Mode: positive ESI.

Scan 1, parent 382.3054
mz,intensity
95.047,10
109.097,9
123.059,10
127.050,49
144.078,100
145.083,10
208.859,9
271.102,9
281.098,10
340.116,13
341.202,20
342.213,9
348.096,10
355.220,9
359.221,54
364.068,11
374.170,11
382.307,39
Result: Ion formula probably C21H40N3O3+. RT = 6.0 min.
Peaks: m/z 382.307 C21H40N3O3+ (precursor); m/z 127.050 C5H7N2O2+

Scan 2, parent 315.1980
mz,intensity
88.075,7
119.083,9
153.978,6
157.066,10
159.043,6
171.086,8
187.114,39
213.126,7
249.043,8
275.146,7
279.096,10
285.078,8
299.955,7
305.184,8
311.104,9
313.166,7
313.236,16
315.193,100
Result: Small ions: 88.075 C4H10NO+. No formula scored well. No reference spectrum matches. RT = 5.5 min

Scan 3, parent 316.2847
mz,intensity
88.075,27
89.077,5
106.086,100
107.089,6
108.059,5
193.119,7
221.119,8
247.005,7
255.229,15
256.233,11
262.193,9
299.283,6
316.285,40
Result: Ion C18H38NO3+, likely [M+H]+ of C18H37NO3; structure open. This scan alone may not settle the call. RT = 5.8 min.
Candidates for C18H37NO3 [M+H]+, with the chance of each: N,N-bis(2-hydroxyethyl)tetradecanamide, CCCCCCCCCCCCCC(=O)N(CCO)CCO, p=13%; none of these, p=87%
Peaks: m/z 316.285 C18H38NO3+ (precursor); m/z 106.086 C4H12NO2+; m/z 88.075 C4H10NO+

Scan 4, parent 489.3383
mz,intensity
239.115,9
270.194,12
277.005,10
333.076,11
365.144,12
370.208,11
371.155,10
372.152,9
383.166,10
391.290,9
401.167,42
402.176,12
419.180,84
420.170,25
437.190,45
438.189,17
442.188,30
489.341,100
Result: Ion formula probably C24H50NaO8+. This ion alone may not settle the call. Much of the strong signal is not assigned to this ion. RT = 5.7 min

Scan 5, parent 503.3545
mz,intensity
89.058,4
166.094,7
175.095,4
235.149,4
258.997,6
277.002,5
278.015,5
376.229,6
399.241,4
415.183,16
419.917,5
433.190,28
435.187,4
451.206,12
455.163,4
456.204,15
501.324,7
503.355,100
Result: Ion formula probably C25H52NaO8+. This ion alone may not settle the call. RT = 6.0 min

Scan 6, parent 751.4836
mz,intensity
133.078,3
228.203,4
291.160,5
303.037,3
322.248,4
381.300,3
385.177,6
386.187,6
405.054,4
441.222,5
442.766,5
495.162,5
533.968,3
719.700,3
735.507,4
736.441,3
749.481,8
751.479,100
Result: Ion formula probably C36H72NaO14+. This scan alone may not settle the call. RT = 6.1 min

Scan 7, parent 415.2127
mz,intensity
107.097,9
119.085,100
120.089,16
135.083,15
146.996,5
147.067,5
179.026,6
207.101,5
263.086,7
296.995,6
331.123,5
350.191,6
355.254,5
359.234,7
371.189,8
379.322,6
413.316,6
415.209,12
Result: Ion C24H31O6+, likely [M+H]+ of C24H30O6; structure open. This scan alone may not settle the call. RT = 5.0 min.
Candidates for C24H30O6 [M+H]+, with the chance of each: Austinoneol, C=C1C2(C)CC3=C(C)C4(C=CC(=O)OC4(C)C)CCC3(C)C1(C(=O)OC)C(=O)C2O, p=13%; CCc1ccc(C2OC3COC(c4ccc(CC)cc4)OC3C(C(O)CO)O2)cc1, p=3%; none of these, p=84%
Peaks: m/z 415.209 C24H31O6+ (precursor); m/z 207.101 C12H15O3+; m/z 119.085 C9H11+

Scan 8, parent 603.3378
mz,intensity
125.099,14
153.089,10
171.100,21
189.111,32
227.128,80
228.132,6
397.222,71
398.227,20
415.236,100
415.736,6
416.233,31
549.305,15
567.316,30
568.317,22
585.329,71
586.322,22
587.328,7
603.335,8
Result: Composition C30H51O12+; not identified further. This ion alone may not settle the call. RT = 5.1 min

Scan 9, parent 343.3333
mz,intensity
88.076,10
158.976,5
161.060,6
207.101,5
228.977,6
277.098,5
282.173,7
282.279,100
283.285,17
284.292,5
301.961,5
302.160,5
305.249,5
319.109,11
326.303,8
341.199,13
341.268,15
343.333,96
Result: Composition C20H43N2O2+; not identified further. This scan alone may not settle the call. RT = 5.6 min.
Candidates for C20H42N2O2 [M+H]+, with the chance of each: N-[2-(2-hydroxyethylamino)ethyl]hexadecanamide, CCCCCCCCCCCCCCCC(=O)NCCNCCO, p=15%; N-(2-aminoethyl)-12-hydroxyoctadecanamide, CCCCCCC(O)CCCCCCCCCCC(=O)NCCN, p=4%; 2-(hexadecanoylamino)-N,N-dimethylethanamine oxide, CCCCCCCCCCCCCCCC(=O)NCC[N+](C)(C)[O-], p=4%; N-dodecyl-6-(2-hydroxyethylamino)hexanamide, CCCCCCCCCCCCNC(=O)CCCCCNCCO, p=3%; none of these, p=74%
Peaks: m/z 343.333 C20H43N2O2+ (precursor); m/z 282.279 C18H36NO+ (loss of C2H7NO); m/z 88.076 C4H10NO+

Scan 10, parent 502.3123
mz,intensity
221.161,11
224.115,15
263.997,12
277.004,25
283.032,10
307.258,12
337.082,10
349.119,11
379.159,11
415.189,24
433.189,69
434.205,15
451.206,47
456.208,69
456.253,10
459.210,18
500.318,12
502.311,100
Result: Ion formula probably C27H45NNaO6+. This scan alone may not settle the call. Much of the strong signal is not assigned to this ion. RT = 5.9 min

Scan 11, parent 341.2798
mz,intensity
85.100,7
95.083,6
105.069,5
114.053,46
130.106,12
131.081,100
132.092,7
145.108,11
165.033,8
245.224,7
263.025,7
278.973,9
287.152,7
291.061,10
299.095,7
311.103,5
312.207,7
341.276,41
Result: Ion C19H37N2O3+, likely [M+H]+ of C19H36N2O3; structure open. This scan alone may not settle the call. RT = 6.0 min.
Candidates for C19H36N2O3 [M+H]+, with the chance of each: CCCCCCCCCCCCCC(=O)NCCN1CCOC1=O (in silico), p=14%; none of these, p=86%
Peaks: m/z 341.276 C19H37N2O3+ (precursor); m/z 131.081 C5H11N2O2+; m/z 105.069 C8H9+

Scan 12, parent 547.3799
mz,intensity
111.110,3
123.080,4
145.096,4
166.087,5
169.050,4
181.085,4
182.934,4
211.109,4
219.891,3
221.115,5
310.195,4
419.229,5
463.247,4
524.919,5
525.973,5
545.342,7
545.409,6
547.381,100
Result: Ion formula probably C27H56NaO9+. This ion alone may not settle the call. RT = 6.1 min

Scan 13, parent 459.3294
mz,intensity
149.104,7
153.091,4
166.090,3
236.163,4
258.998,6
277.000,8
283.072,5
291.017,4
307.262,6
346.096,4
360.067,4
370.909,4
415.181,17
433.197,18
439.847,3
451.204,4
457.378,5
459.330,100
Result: Composition C23H48NaO7+; not identified further. This ion alone may not settle the call. RT = 6.1 min

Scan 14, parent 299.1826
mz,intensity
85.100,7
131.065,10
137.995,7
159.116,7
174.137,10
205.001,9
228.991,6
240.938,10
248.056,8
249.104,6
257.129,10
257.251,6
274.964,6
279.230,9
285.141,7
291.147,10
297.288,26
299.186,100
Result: Small ions: 159.116 C12H15+, 85.100 C6H13+. No formula scored well. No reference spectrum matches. RT = 5.1 min

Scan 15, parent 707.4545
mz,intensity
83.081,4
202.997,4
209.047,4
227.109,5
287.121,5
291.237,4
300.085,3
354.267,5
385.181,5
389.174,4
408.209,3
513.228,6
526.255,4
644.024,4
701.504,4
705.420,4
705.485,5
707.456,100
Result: Ion formula probably C34H68NaO13+. This scan alone may not settle the call. RT = 6.1 min
